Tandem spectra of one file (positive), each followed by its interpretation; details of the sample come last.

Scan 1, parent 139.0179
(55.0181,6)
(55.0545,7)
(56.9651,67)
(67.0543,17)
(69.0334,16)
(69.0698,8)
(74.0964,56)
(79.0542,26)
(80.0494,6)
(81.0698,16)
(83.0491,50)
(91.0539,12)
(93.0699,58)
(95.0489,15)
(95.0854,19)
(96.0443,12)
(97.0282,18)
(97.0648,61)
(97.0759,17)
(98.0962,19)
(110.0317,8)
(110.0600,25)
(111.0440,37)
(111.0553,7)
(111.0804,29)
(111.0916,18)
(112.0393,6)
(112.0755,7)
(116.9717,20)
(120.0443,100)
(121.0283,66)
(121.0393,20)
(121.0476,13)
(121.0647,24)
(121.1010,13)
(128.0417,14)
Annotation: Likely calcium adduct ion: CaC4H7N2O+. This scan alone may not settle the call. (p = 0.77). Elutes at 382 s.

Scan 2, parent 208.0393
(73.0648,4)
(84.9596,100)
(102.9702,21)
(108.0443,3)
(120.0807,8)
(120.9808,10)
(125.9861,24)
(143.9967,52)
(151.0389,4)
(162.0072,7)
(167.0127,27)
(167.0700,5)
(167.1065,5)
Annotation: Likely calcium adduct ion: CaC7H10N3O2+. This scan alone may not settle the call. (p = 0.79). Elutes at 383 s.

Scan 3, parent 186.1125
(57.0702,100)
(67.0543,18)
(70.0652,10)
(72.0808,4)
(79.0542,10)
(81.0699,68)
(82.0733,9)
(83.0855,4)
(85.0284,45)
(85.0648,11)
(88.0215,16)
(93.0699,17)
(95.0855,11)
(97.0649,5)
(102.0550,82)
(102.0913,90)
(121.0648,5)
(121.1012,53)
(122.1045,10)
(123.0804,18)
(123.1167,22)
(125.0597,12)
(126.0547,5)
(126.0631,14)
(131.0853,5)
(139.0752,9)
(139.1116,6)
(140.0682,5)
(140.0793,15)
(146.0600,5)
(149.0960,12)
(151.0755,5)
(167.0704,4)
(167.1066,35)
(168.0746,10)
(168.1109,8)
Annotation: Ion C9H16NO3+, likely [M+H]+ of C9H15NO3; structure open. (p = 0.82). Elutes at 383 s.
Peak assignments: m/z 57.0702 C4H9+ | m/z 67.0543 C5H7+ | m/z 70.0652 C4H8N+ | m/z 72.0808 C4H10N+ | m/z 79.0542 C6H7+ | m/z 81.0699 C6H9+ | m/z 83.0855 C6H11+ | m/z 85.0284 C4H5O2+ | m/z 85.0648 C5H9O+ | m/z 93.0699 C7H9+ | m/z 95.0855 C7H11+ | m/z 97.0649 C6H9O+ | m/z 102.0550 C4H8NO2+ | m/z 102.0913 C5H12NO+ | m/z 121.0648 C8H9O+ | m/z 123.0804 C8H11O+ | m/z 125.0597 C7H9O2+ | m/z 126.0547 C6H8NO2+ | m/z 139.0752 C8H11O2+ | m/z 151.0755 C9H11O2+
Possible structures for C9H15NO3 [M+H]+ (probability): CC(=O)CC(=O)NC(=O)CC(C)C (in silico) (0.07) | 2-methyl-N-(3-oxobutanoyl)butanamide, CCC(C)C(=O)NC(=O)CC(C)=O (0.06) | N-(3-oxobutanoyl)pentanamide, CCCCC(=O)NC(=O)CC(C)=O (0.04) | other (0.83)

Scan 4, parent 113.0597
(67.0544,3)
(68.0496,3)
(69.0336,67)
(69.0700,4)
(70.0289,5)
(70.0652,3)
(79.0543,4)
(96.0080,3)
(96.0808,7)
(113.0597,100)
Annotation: Tentatively (Hydroxyethyl)methacrylate, C=C(C)C(=O)OCCO (C6H10O3, [M+H-H2O]+). (p = 0.67). Elutes at 388 s.
Peak assignments: m/z 69.0336 C4H5O+ | m/z 69.0700 C5H9+ | m/z 113.0597 precursor
Possible structures for C6H10O3 [M+H-H2O]+ (probability): (Hydroxyethyl)methacrylate, C=C(C)C(=O)OCCO (0.67) | other (0.33)

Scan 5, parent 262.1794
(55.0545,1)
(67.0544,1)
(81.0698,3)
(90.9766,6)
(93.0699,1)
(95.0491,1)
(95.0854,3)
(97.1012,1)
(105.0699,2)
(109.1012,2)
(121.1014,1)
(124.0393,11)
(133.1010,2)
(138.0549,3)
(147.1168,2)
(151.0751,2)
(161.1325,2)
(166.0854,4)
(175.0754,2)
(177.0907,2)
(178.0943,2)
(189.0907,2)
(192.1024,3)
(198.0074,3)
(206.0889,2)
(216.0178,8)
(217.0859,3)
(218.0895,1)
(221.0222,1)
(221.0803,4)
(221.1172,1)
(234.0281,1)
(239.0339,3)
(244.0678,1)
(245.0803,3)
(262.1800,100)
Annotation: Ion C16H24NO2+, likely [M+H]+ of C16H23NO2; structure open. This scan alone may not settle the call. (p = 0.75). Elutes at 391 s.
Peak assignments: m/z 55.0545 C4H7+ | m/z 67.0544 C5H7+ | m/z 81.0698 C6H9+ | m/z 93.0699 C7H9+ | m/z 95.0491 C6H7O+ | m/z 95.0854 C7H11+ | m/z 97.1012 C7H13+ | m/z 105.0699 C8H9+ | m/z 109.1012 C8H13+ | m/z 121.1014 C9H13+ | m/z 124.0393 C6H6NO2+ | m/z 133.1010 C10H13+ | m/z 138.0549 C7H8NO2+ | m/z 147.1168 C11H15+ | m/z 151.0751 C9H11O2+ | m/z 161.1325 C12H17+ | m/z 166.0854 C9H12NO2+ | m/z 175.0754 C11H11O2+ | m/z 177.0907 C11H13O2+ | m/z 189.0907 C12H13O2+ | m/z 192.1024 C11H14NO2+ | m/z 262.1800 precursor

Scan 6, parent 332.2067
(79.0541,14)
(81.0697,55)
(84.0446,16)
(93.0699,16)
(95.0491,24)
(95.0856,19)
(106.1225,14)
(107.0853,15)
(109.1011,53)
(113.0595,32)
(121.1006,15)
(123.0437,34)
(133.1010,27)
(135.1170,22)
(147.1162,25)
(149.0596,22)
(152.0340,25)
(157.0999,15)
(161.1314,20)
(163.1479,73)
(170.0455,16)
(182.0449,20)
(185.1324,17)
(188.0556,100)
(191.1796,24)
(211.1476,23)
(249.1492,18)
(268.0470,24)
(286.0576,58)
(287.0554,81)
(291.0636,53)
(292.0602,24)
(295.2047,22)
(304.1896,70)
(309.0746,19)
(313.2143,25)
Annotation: Best ion formula, uncertain: C16H30NO6+. The call may need more than this one scan. (p = 0.64). Elutes at 391 s.
Peak assignments: m/z 79.0541 C6H7+ | m/z 81.0697 C6H9+ | m/z 93.0699 C7H9+ | m/z 95.0491 C6H7O+ | m/z 95.0856 C7H11+ | m/z 107.0853 C8H11+ | m/z 109.1011 C8H13+ | m/z 113.0595 C6H9O2+ | m/z 121.1006 C9H13+ | m/z 123.0437 C7H7O2+ | m/z 133.1010 C10H13+ | m/z 135.1170 C10H15+ | m/z 147.1162 C11H15+ | m/z 149.0596 C9H9O2+ | m/z 152.0340 C7H6NO3+ | m/z 163.1479 C12H19+ | m/z 170.0455 C7H8NO4+ | m/z 182.0449 C8H8NO4+ | m/z 185.1324 C14H17+ | m/z 188.0556 C7H10NO5+ | m/z 191.1796 C14H23+ | m/z 249.1492 C15H21O3+

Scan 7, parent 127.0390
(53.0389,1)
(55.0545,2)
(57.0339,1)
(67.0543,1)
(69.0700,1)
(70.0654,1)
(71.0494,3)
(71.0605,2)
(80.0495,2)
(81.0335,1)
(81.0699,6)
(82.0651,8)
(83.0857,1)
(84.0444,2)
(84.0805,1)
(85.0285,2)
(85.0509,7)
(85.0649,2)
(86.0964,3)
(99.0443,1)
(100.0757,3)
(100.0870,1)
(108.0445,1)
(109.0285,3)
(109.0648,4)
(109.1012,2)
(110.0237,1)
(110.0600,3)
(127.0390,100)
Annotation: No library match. No confident formula. Losses from the precursor: H2O to 109.0285, CO to 99.0443, C2H2O to 85.0285, CH2O2 to 81.0335. By mass alone: 109.0285 C6H5O2+, 99.0443 C5H7O2+, 85.0285 C4H5O2+, 81.0335 C5H5O+, 71.0494 C4H7O+, 67.0543 C5H7+, 57.0339 C3H5O+, 55.0545 C4H7+, 53.0389 C4H5+. Elutes at 391 s.

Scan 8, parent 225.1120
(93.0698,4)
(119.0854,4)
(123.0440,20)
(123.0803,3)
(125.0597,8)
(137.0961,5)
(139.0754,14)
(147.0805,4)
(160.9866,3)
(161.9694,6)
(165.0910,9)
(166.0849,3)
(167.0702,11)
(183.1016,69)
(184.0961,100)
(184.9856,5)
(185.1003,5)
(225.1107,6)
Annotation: Ion C12H17O4+, likely [M+H]+ of C12H16O4; structure open. (p = 0.96). Elutes at 392 s.
Peak assignments: m/z 93.0698 C7H9+ | m/z 119.0854 C9H11+ | m/z 123.0440 C7H7O2+ | m/z 125.0597 C7H9O2+ | m/z 137.0961 C9H13O+ | m/z 139.0754 C8H11O2+ | m/z 147.0805 C10H11O+ | m/z 165.0910 C10H13O2+ | m/z 167.0702 C9H11O3+ | m/z 183.1016 C10H15O3+ | m/z 225.1107 precursor

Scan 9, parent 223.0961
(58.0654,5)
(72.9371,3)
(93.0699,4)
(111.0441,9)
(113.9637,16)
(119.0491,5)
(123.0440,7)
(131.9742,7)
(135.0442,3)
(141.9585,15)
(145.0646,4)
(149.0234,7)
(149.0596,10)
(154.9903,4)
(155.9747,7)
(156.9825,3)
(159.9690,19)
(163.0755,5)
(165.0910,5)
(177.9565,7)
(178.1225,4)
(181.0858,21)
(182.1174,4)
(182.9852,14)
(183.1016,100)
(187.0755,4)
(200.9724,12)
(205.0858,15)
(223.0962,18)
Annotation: Ion C12H15O4+, likely [M+H]+ of C12H14O4; structure open. (p = 0.83). Elutes at 392 s.
Peak assignments: m/z 111.0441 C6H7O2+ | m/z 119.0491 C8H7O+ | m/z 123.0440 C7H7O2+ | m/z 149.0234 C8H5O3+ | m/z 149.0596 C9H9O2+ | m/z 163.0755 C10H11O2+ | m/z 165.0910 C10H13O2+ | m/z 181.0858 C10H13O3+ | m/z 205.0858 C12H13O3+ | m/z 223.0962 precursor

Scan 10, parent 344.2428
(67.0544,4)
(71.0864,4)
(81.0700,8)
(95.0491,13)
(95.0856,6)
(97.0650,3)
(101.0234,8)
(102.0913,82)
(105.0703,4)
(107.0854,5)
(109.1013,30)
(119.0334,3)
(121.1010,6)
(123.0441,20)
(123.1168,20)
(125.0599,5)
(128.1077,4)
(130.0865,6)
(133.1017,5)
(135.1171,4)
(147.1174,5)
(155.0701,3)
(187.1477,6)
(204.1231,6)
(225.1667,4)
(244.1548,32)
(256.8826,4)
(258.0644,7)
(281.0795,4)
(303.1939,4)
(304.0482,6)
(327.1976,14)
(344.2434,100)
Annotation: Best ion formula, uncertain: C18H34NO5+. (p = 0.61). Elutes at 393 s.
Peak assignments: m/z 67.0544 C5H7+ | m/z 71.0864 C5H11+ | m/z 81.0700 C6H9+ | m/z 95.0491 C6H7O+ | m/z 95.0856 C7H11+ | m/z 101.0234 C4H5O3+ | m/z 102.0913 C5H12NO+ | m/z 105.0703 C8H9+ | m/z 107.0854 C8H11+ | m/z 109.1013 C8H13+ | m/z 121.1010 C9H13+ | m/z 123.0441 C7H7O2+ | m/z 123.1168 C9H15+ | m/z 125.0599 C7H9O2+ | m/z 128.1077 C7H14NO+ | m/z 130.0865 C6H12NO2+ | m/z 133.1017 C10H13+ | m/z 135.1171 C10H15+ | m/z 147.1174 C11H15+ | m/z 155.0701 C8H11O3+ | m/z 187.1477 C14H19+ | m/z 204.1231 C9H18NO4+ | m/z 244.1548 C12H22NO4+ | m/z 344.2434 precursor

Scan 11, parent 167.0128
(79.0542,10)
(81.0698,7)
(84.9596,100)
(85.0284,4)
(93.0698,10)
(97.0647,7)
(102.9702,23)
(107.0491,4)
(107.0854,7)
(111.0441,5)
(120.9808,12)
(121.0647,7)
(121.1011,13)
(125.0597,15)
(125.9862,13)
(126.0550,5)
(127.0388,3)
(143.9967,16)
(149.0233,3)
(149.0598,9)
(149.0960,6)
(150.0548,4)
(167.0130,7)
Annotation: Reads as inorganic or metal-containing ion. This scan alone may not settle the call. (p = 0.78). Elutes at 396 s.

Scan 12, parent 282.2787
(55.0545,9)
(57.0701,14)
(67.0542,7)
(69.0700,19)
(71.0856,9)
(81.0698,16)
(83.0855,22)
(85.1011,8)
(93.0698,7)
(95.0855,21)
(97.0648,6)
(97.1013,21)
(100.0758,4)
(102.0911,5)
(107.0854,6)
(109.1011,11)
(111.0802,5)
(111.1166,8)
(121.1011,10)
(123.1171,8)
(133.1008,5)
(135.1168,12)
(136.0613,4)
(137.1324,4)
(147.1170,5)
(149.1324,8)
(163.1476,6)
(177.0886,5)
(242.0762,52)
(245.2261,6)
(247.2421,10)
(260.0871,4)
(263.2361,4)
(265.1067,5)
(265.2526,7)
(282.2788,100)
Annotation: Composition C18H36NO+; not identified further. (p = 0.99). Elutes at 398 s.
Peak assignments: m/z 55.0545 C4H7+ | m/z 57.0701 C4H9+ | m/z 67.0542 C5H7+ | m/z 69.0700 C5H9+ | m/z 71.0856 C5H11+ | m/z 81.0698 C6H9+ | m/z 83.0855 C6H11+ | m/z 85.1011 C6H13+ | m/z 93.0698 C7H9+ | m/z 95.0855 C7H11+ | m/z 97.0648 C6H9O+ | m/z 97.1013 C7H13+ | m/z 100.0758 C5H10NO+ | m/z 102.0911 C5H12NO+ | m/z 107.0854 C8H11+ | m/z 109.1011 C8H13+ | m/z 111.0802 C7H11O+ | m/z 111.1166 C8H15+ | m/z 121.1011 C9H13+ | m/z 123.1171 C9H15+ | m/z 133.1008 C10H13+ | m/z 135.1168 C10H15+ | m/z 137.1324 C10H17+ | m/z 147.1170 C11H15+ | m/z 149.1324 C11H17+ | m/z 247.2421 C18H31+ | m/z 265.2526 C18H33O+ | m/z 282.2788 precursor

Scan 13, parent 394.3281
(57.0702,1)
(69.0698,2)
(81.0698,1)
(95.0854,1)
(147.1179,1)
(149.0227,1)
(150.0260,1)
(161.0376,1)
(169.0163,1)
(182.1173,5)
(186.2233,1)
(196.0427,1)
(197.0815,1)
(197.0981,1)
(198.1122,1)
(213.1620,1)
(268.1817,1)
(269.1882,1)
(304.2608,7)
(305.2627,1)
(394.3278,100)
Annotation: Best ion formula, uncertain: C22H45NNaO3+. This ion alone may not settle the call. Elutes at 400 s.

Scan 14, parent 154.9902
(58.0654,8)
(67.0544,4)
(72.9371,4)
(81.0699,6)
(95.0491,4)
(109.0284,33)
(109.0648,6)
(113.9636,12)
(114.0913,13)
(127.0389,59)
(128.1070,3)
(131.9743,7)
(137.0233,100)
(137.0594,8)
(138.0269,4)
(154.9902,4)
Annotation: Likely iron adduct ion: FeC4H7N2O+. This scan alone may not settle the call. (p = 0.91). Elutes at 401 s.

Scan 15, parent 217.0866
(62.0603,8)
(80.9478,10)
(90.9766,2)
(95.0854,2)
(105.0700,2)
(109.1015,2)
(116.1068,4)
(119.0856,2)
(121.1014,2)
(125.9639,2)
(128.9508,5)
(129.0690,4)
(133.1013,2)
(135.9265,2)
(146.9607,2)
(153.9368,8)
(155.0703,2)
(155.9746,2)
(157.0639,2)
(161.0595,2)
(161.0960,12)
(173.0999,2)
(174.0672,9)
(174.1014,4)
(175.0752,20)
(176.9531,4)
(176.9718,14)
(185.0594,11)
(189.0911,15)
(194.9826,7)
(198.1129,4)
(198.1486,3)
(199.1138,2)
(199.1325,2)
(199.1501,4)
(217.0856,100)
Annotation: Best ion formula, uncertain: C13H13O3+. The call may need more than this one scan. Elutes at 403 s.

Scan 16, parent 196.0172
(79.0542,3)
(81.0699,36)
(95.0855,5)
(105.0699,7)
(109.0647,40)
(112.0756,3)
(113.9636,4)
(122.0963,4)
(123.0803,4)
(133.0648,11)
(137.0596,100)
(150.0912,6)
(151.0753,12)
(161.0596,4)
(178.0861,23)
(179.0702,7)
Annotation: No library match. No confident formula. Elutes at 403 s.

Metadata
Instrument: Q Exactive
This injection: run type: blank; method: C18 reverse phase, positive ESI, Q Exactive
Project: Chemical and Genetic Fungal Diversity
